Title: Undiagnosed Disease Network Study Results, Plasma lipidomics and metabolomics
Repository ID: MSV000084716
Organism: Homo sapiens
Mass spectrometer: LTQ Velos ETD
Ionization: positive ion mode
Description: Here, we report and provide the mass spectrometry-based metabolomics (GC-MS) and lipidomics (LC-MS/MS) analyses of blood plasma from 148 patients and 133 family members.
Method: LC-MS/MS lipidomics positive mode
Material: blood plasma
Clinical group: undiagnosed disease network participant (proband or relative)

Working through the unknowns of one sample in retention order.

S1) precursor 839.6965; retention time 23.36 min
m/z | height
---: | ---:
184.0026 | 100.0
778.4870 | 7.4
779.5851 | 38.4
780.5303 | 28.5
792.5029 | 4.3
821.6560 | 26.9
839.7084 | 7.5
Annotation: Ion formula C49H96N2O6P+; adduct and structure open. This scan alone may not settle the call.

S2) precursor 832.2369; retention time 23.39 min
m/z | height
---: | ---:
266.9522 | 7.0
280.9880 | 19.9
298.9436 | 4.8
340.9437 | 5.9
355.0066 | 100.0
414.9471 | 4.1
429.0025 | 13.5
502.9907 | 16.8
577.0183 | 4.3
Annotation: Likely siloxane background ion. This scan alone may not settle the call. (p = 0.93)

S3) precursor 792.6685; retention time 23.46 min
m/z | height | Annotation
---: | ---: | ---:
252.2684 | 12.0 | C17H34N+
264.2683 | 100.0 | C18H34N+
282.2790 | 11.5 | C18H36NO+
614.6227 | 5.2 | C42H80NO+
Annotation: Likely the lipid HexCer 42:2;O2 (C48H91NO8, [M+H-H2O]+). (p = 0.82)

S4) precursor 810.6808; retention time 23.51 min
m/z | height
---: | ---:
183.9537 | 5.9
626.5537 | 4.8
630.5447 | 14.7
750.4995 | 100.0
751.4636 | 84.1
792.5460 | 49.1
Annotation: Best ion formula, uncertain: C48H92NO8+. This scan alone may not settle the call. Some main peaks are unassigned, so the spectrum may be mixed.

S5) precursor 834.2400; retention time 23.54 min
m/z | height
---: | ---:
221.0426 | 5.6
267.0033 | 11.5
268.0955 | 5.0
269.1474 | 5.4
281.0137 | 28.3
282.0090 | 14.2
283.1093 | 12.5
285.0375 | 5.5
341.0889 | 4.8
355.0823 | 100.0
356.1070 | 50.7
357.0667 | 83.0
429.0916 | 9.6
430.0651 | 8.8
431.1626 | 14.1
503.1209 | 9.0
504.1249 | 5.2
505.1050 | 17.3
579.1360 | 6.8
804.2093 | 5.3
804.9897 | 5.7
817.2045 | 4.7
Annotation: Likely siloxane background ion. This scan alone may not settle the call. (p = 0.93)

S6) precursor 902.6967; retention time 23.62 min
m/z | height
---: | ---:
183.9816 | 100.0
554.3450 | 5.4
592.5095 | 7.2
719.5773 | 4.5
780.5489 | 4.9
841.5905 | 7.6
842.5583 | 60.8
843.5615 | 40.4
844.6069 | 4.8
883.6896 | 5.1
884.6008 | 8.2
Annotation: Best ion formula, uncertain: C54H97NO7P+. This scan alone may not settle the call. Some main peaks are unassigned, so the spectrum may be mixed.

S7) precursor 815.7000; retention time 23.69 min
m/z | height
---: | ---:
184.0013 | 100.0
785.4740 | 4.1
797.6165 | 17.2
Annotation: Ion formula C47H96N2O6P+; adduct and structure open. This scan alone may not settle the call.

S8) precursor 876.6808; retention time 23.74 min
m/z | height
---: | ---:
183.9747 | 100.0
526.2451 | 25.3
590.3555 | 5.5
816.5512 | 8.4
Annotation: Best ion formula, uncertain: C52H95NO7P+. This scan alone may not settle the call. Some main peaks are unassigned, so the spectrum may be mixed.

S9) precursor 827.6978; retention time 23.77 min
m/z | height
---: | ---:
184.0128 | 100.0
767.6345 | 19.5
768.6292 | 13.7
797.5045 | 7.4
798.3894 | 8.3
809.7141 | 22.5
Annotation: A weak lead: SM 43:2;O2, C48H95N2O6P, [M+H]+. This scan alone may not settle the call. (p = 0.68)

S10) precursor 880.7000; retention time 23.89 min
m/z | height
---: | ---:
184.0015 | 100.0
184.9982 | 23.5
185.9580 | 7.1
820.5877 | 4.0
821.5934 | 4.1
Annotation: Best ion formula, uncertain: C52H97NO7P+. The selected precursor is its M+2 isotope peak.

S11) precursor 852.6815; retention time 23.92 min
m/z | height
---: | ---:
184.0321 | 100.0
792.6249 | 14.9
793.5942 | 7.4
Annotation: Best ion formula, uncertain: C50H95NO7P+. This scan alone may not settle the call.

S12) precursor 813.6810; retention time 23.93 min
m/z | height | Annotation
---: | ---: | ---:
184.0037 | 100.0 | C6H5N2O3P+•
753.5768 | 4.6 | 
795.6398 | 22.3 | 
796.5719 | 5.9 | 
Annotation: Likely the lipid SM 42:2;O2 (C47H93N2O6P, [M+H]+). This scan alone may not settle the call. (p = 0.74)

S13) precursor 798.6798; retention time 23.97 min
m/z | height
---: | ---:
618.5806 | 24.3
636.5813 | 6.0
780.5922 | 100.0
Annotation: Ion formula C47H92NO8+; adduct and structure open. This scan alone may not settle the call.

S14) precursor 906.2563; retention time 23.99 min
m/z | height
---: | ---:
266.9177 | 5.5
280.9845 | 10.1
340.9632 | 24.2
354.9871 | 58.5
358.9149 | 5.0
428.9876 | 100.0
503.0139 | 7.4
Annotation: Likely siloxane background ion. This scan alone may not settle the call. (p = 0.93)

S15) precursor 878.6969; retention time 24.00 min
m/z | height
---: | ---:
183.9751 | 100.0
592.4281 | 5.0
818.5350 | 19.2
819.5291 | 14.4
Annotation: Best ion formula, uncertain: C52H97NO7P+. This scan alone may not settle the call.

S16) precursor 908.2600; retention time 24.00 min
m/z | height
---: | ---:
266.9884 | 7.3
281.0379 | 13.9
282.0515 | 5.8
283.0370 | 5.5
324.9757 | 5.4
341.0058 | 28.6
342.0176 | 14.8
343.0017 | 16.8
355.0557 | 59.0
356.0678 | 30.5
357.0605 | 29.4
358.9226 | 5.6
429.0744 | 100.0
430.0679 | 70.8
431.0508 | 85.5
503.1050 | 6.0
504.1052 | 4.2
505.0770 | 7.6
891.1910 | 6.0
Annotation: Likely siloxane background ion. This scan alone may not settle the call. (p = 0.93)

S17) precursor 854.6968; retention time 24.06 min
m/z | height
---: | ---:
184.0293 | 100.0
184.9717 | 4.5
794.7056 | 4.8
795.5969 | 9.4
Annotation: Best ion formula, uncertain: C50H97NO7P+. This scan alone may not settle the call.

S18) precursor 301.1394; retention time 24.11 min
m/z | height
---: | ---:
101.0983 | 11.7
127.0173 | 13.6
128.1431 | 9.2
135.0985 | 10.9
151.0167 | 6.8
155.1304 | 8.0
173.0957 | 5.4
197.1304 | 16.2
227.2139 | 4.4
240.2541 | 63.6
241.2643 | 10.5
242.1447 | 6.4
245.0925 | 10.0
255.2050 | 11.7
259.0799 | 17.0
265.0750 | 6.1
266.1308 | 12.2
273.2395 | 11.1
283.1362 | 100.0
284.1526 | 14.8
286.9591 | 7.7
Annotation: Ion formula C16H22NaO4+; adduct and structure open. Another ion of the same compound would help confirm this.

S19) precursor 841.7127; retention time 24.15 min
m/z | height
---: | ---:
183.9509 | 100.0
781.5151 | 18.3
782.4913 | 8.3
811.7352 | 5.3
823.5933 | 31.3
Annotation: Best ion formula, uncertain: C49H98N2O6P+. This scan alone may not settle the call. Some main peaks are unassigned, so the spectrum may be mixed.

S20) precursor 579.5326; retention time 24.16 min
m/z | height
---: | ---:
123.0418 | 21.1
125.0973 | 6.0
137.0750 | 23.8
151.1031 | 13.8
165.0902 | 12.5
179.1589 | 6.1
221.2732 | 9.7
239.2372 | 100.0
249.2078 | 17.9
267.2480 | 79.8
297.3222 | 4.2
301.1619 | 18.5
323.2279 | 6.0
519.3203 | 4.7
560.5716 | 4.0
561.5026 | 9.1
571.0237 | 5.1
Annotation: Ion formula C37H71O4+; adduct and structure open. This scan alone may not settle the call.

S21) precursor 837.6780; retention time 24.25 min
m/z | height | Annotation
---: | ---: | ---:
146.9817 | 10.7 | C2H5NaO4P+
654.6149 | 100.0 | 
778.6075 | 47.9 | C44H86NNaO6P+ (C3H9N lost)
837.6816 | 4.0 | precursor
Annotation: Likely the lipid SM 42:1;O2 (C47H95N2O6P, [M+Na]+). (p = 0.83)

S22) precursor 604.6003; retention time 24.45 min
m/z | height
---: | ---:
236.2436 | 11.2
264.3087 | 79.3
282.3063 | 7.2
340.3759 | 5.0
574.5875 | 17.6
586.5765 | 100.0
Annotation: Ion formula C40H78NO2+; adduct and structure open. This scan alone may not settle the call. Some main peaks are unassigned, so the spectrum may be mixed.
